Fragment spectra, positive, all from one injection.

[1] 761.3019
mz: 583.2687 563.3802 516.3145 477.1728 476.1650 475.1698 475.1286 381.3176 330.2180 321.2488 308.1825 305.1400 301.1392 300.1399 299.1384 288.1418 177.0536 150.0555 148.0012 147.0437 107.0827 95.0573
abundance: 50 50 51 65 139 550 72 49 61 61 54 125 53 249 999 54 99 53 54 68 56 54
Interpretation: Ion formula probably C39H45N4O12+. tR 5.6 min.
Structure candidates for C39H44N4O12 [M+H]+, most likely first: Bilirubin glucuronide, C=CC1=C(C)C(=Cc2[nH]c(Cc3[nH]c(C=C4NC(=O)C(C)=C4C=C)c(C)c3CCC(=O)O)c(CCC(=O)OC3OC(C(=O)O)C(O)C(O)C3O)c2C)NC1=O, p=22%; mono(glucosyluronic acid)bilirubin, C=CC1=C(C)C(=Cc2[nH]c(Cc3[nH]c(C=C4NC(=O)C(C)=C4C=C)c(C)c3CCC(=O)OC3OC(C(=O)O)C(O)C(O)C3O)c(CCC(=O)O)c2C)NC1=O, p=11%; C=CC1=C(C)C(=Cc2[nH]c(Cc3[nH]c(C=C4NC(=O)C(C)=C4C=C)c(C)c3CCC(=O)O)c(CCC(=O)OC3C(O)OC(C(=O)O)C(O)C3O)c2C)NC1=O, p=6%; C=CC1=C(C)C(=Cc2[nH]c(Cc3[nH]c(C=C4NC(=O)C(C)=C4C=C)c(C)c3CCC(=O)OC3C(O)C(O)OC(C(=O)O)C3O)c(CCC(=O)O)c2C)NC1=O, p=4%; not listed, p=57%
Peaks: 147.0437 C9H7O2+; 150.0555 C8H8NO2+; 288.1418 C8H22N3O8+; 299.1384 C17H19N2O3+; 301.1392 C13H21N2O6+; 308.1825 C12H26N3O6+; 330.2180 C19H28N3O2+; 475.1286 C17H23N4O12+; 476.1650 C22H26N3O9+

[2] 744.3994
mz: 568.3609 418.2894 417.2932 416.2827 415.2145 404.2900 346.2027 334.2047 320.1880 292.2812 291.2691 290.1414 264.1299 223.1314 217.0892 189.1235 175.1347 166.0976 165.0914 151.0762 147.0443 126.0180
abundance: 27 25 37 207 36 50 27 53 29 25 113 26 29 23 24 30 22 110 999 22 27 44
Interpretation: Likely formula C37H61NO12S ([M+H]+, ion C37H62NO12S+). tR 6.0 min.
Structure candidates for C37H61NO12S [M+H]+, most likely first: Cc1c(C)c2c(c(C)c1OC1OC(C(=O)O)C(O)C(O)C1O)CCC(C)(CCCC(C)CCCC(C)CCCC(C)C(=O)NCCS(=O)(=O)O)O2 (in silico), p=21%; not listed, p=79%
Peaks: 126.0180 C5H4NO3+; 165.0914 C10H13O2+; 291.2691 C20H35O+; 334.2047 C16H32NO4S+; 416.2827 C22H42NO4S+

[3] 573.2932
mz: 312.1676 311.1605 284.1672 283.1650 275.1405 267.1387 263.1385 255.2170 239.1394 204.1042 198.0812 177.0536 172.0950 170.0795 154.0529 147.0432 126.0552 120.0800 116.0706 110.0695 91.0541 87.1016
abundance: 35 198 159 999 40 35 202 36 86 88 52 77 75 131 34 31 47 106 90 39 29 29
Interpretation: Ion formula probably C29H41N4O8+. A better scan would help confirm this. tR 5.1 min.
Peaks: 116.0706 C5H10NO2+; 120.0800 C8H10N+; 126.0552 C6H8NO2+; 170.0795 C6H10N4O2+•; 239.1394 C12H19N2O3+; 263.1385 C14H19N2O3+; 275.1405 C15H19N2O3+; 283.1650 C14H23N2O4+; 311.1605 C15H23N2O5+

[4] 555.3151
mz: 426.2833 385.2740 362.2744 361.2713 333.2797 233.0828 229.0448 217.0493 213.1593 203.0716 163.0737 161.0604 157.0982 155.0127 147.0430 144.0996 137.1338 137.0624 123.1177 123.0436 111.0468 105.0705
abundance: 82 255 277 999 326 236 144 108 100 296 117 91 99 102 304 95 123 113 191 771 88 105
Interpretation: Ion formula probably C29H47O10+. A better scan would help confirm this. tR 6.3 min.

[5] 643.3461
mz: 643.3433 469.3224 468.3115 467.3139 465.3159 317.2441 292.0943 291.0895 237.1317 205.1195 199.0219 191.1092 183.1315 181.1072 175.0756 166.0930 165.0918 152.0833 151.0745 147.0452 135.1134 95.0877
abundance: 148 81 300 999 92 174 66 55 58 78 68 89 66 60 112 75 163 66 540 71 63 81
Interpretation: Ion formula probably C34H52NaO10+. A better scan would help confirm this. tR 6.0 min.
Peaks: 147.0452 C9H7O2+; 151.0745 C9H11O2+; 165.0918 C10H13O2+; 175.0756 C11H11O2+; 181.1072 C7H17O5+; 199.0219 C6H8NaO6+; 205.1195 C11H18NaO2+; 317.2441 C19H34NaO2+; 467.3139 C28H44NaO4+; 468.3115 C26H44O7+•; 643.3433 C34H52NaO10+ precursor

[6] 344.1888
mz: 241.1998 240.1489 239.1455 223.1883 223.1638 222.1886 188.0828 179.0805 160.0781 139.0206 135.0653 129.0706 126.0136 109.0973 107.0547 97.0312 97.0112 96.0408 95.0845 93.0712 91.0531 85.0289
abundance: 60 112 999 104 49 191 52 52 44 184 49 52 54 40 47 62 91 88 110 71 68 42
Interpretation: Fragments with one fitting formula: 129.0706 C10H9+. Candidate ion formulas, none certain: C17H30NO4S+ 0.18. tR 5.4 min.

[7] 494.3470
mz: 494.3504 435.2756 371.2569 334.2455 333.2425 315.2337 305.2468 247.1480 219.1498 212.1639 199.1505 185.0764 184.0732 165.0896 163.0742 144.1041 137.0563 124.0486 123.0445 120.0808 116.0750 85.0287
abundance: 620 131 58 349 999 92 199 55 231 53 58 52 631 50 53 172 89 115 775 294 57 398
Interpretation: Precursor loses C3H9N to 435.2756. Fragments with one fitting formula: 123.0445 C7H7O2+, 120.0808 C8H10N+, 85.0287 C4H5O2+. tR 6.2 min.

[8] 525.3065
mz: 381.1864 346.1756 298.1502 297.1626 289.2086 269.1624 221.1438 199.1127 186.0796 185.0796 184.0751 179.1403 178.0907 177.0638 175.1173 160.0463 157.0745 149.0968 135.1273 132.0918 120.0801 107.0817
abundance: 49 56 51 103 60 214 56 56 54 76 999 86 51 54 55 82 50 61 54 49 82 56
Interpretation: Fragments with one fitting formula: 149.0968 C10H13O+, 120.0801 C8H10N+. tR 6.1 min.

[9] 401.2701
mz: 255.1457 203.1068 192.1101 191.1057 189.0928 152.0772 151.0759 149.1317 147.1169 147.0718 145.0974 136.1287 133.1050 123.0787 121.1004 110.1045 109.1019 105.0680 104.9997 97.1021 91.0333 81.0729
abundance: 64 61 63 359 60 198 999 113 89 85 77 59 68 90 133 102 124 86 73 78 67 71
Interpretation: Likely formula C25H36O4 ([M+H]+, ion C25H37O4+). A better scan would help confirm this. tR 6.0 min.
Structure candidates for C25H36O4 [M+H]+, most likely first: 11'-carboxy-gamma-tocotrienol, CC(=CCCC1(C)CCc2cc(O)c(C)c(C)c2O1)CCC=C(C)CCC(=O)O, p=26%; not listed, p=74%
Peaks: 97.1021 C7H13+; 109.1019 C8H13+; 121.1004 C9H13+; 147.1169 C11H15+; 149.1317 C11H17+; 151.0759 C9H11O2+; 191.1057 C12H15O2+; 203.1068 C13H15O2+

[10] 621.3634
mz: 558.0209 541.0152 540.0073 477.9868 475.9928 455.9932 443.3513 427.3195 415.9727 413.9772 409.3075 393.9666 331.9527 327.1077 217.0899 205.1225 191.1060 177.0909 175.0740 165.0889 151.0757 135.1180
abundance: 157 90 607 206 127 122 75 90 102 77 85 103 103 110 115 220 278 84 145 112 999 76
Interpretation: Likely formula C34H52O10 ([M+H]+, ion C34H53O10+). Some main peaks are unassigned, so the spectrum may be mixed. tR 6.0 min.

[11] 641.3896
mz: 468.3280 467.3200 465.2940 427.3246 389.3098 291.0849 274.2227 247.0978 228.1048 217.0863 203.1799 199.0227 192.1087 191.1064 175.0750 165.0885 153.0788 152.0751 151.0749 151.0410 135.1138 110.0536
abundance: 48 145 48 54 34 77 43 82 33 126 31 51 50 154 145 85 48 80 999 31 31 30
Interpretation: Likely formula C34H56O11 ([M+H]+, ion C34H57O11+). A better scan would help confirm this. tR 6.0 min.
Peaks: 151.0749 C9H11O2+; 175.0750 C11H11O2+; 191.1064 C12H15O2+; 199.0227 C8H7O6+; 217.0863 C13H13O3+; 247.0978 C14H15O4+; 291.0849 C15H15O6+; 467.3200 C23H47O9+

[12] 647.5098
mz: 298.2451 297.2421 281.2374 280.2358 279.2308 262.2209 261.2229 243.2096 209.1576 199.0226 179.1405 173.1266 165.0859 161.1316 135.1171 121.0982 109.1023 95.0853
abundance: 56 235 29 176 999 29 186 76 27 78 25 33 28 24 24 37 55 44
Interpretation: Ion formula probably C36H71O9+. tR 6.2 min.
Peaks: 95.0853 C7H11+; 109.1023 C8H13+; 243.2096 C18H27+; 261.2229 C18H29O+; 279.2308 C18H31O2+; 297.2421 C18H33O3+

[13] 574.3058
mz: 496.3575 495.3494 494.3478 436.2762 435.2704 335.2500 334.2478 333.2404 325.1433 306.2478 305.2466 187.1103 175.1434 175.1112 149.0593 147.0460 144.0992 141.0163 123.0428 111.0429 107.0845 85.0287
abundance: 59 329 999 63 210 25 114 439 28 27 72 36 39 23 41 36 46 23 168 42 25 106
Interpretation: Precursor loses SO3 to 494.3478. Fragments with one fitting formula: 85.0287 C4H5O2+. tR 5.7 min.

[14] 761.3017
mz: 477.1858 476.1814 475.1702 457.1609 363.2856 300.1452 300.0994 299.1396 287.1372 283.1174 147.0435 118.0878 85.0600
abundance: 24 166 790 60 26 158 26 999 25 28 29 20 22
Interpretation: Tentatively Bilirubin glucuronide, C=CC1=C(C)C(=Cc2[nH]c(Cc3[nH]c(C=C4NC(=O)C(C)=C4C=C)c(C)c3CCC(=O)O)c(CCC(=O)OC3OC(C(=O)O)C(O)C(O)C3O)c2C)NC1=O or a related isomer (C39H44N4O12, [M+H]+). tR 5.7 min.
Structure candidates for C39H44N4O12 [M+H]+, most likely first: Bilirubin glucuronide, C=CC1=C(C)C(=Cc2[nH]c(Cc3[nH]c(C=C4NC(=O)C(C)=C4C=C)c(C)c3CCC(=O)O)c(CCC(=O)OC3OC(C(=O)O)C(O)C(O)C3O)c2C)NC1=O, p=23%; mono(glucosyluronic acid)bilirubin, C=CC1=C(C)C(=Cc2[nH]c(Cc3[nH]c(C=C4NC(=O)C(C)=C4C=C)c(C)c3CCC(=O)OC3OC(C(=O)O)C(O)C(O)C3O)c(CCC(=O)O)c2C)NC1=O, p=21%; C=CC1=C(C)C(=Cc2[nH]c(Cc3[nH]c(C=C4NC(=O)C(C)=C4C=C)c(C)c3CCC(=O)O)c(CCC(=O)OC3C(O)C(O)OC(C(=O)O)C3O)c2C)NC1=O, p=3%; C=CC1=C(C)C(=Cc2[nH]c(Cc3[nH]c(C=C4NC(=O)C(C)=C4C=C)c(C)c3CCC(=O)O)c(CCC(=O)OC3C(O)OC(C(=O)O)C(O)C3O)c2C)NC1=O, p=3%; not listed, p=50%
Peaks: 299.1396 C17H19N2O3+; 457.1609 C23H25N2O8+; 476.1814 C26H26N3O6+

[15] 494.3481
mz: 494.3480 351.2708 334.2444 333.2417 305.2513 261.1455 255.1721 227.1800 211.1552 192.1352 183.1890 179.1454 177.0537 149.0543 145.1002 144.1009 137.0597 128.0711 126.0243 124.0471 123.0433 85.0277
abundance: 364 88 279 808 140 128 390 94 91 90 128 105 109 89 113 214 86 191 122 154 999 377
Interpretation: Ion formula probably C28H48NO6+. tR 5.7 min.
Peaks: 85.0277 C4H5O2+; 123.0433 C7H7O2+; 128.0711 C6H10NO2+; 137.0597 C8H9O2+; 177.0537 C10H9O3+; 227.1800 C17H23+; 333.2417 C21H33O3+; 351.2708 C25H35O+; 494.3480 C28H48NO6+ precursor

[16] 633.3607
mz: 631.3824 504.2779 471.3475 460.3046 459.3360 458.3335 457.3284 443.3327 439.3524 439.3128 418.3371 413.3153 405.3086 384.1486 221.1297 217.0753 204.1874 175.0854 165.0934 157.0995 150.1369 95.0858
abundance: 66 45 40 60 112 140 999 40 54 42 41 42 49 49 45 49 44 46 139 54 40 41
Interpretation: Likely formula C33H54O10 ([M+Na]+, ion C33H54NaO10+). A better scan would help confirm this. tR 6.3 min.
Peaks: 95.0858 C7H11+; 439.3524 C28H48NaO2+; 457.3284 C27H46NaO4+

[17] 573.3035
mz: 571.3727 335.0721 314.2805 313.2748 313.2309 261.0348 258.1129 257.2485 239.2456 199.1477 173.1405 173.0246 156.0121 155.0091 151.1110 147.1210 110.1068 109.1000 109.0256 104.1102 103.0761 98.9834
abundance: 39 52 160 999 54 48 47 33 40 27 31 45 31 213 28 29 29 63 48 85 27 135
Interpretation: Probably LPI 16:0, C25H49O12P, as [M+H]+. tR 6.2 min.
Peaks: 98.9834 H4O4P+; 313.2748 C19H37O3+; 335.0721 C9H20O11P+

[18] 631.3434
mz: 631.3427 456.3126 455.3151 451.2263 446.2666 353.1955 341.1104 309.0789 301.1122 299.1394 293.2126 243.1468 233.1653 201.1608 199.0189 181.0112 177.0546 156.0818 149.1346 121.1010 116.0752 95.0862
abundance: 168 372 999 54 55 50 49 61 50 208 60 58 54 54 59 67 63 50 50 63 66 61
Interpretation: Ion formula probably C33H52NaO10+. A better scan would help confirm this. tR 5.5 min.
Peaks: 95.0862 C7H11+; 121.1010 C9H13+; 177.0546 C10H9O3+; 181.0112 C6H6NaO5+; 293.2126 C18H29O3+; 301.1122 C10H21O10+; 309.0789 C9H18NaO10+; 631.3427 C33H52NaO10+ precursor

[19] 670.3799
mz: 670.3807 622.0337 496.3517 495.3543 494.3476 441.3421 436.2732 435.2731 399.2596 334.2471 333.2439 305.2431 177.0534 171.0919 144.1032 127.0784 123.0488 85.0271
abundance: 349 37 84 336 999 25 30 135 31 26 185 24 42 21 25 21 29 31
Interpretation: Likely formula C34H55NO12 ([M+H]+, ion C34H56NO12+). tR 5.4 min.
Structure candidates for C34H55NO12 [M+H]+, most likely first: C[N+](C)(C)CC(CC(=O)[O-])OC(=O)CCCCCCCCCCCCCCc1cc(O)cc(OC2OC(C(=O)O)C(O)C(O)C2O)c1 (in silico), p=22%; not listed, p=78%
Peaks: 333.2439 C21H33O3+; 435.2731 C25H39O6+; 494.3476 C28H48NO6+; 495.3543 C25H51O9+; 670.3807 C34H56NO12+ precursor

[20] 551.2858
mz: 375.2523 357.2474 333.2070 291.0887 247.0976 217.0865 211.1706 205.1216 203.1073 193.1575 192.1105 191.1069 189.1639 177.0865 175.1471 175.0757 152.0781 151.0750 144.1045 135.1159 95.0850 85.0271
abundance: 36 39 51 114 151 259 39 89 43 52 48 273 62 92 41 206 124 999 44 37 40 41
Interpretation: Ion formula probably C29H43O10+. Another ion of the same compound would help confirm this. tR 5.8 min.
Peaks: 151.0750 C9H11O2+; 175.0757 C11H11O2+; 189.1639 C14H21+; 191.1069 C12H15O2+; 203.1073 C13H15O2+; 205.1216 C13H17O2+; 217.0865 C13H13O3+; 247.0976 C14H15O4+; 333.2070 C20H29O4+

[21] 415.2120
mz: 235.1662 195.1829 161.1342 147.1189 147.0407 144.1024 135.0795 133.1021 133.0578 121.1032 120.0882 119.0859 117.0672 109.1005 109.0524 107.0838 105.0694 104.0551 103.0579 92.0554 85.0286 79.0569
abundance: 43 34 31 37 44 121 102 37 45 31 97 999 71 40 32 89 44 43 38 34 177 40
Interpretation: Ion formula probably C24H31O6+. tR 6.0 min.
Peaks: 85.0286 C4H5O2+; 105.0694 C8H9+; 119.0859 C9H11+

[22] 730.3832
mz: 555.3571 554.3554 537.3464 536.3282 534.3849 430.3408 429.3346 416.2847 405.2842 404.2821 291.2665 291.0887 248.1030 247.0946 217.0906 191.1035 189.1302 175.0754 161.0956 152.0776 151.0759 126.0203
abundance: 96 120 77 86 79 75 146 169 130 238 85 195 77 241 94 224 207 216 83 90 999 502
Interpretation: Ion formula probably C36H60NO12S+. tR 5.9 min.
Structure candidates for C36H59NO12S [M+H]+, most likely first: Cc1c(OC2OC(C(=O)O)C(O)C(O)C2O)cc2c(c1C)OC(C)(CCCC(C)CCCC(C)CCCC(C)C(=O)NCCS(=O)(=O)O)CC2 (in silico), p=17%; not listed, p=83%
Peaks: 151.0759 C9H11O2+; 161.0956 C11H13O+; 175.0754 C11H11O2+; 189.1302 C10H21OS+; 217.0906 C10H17O3S+; 291.0887 C12H19O6S+; 416.2847 C22H42NO4S+; 429.3346 C28H45O3+; 534.3849 C28H56NO6S+; 536.3282 C26H50NO8S+; 537.3464 C27H53O8S+; 554.3554 C26H52NO11+; 555.3571 C27H55O9S+

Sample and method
Organism or sample type: Mus musculus
Mass spectrometer: maXis
Preparation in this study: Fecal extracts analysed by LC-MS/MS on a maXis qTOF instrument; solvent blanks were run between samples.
This injection: material: feces; treatment: antibiotics (ampicillin, vancomycin, neomycin, metronidazole) and bile acid gavage; method: maXis qTOF, LC-MS/MS; time: week 2, t=0
Title: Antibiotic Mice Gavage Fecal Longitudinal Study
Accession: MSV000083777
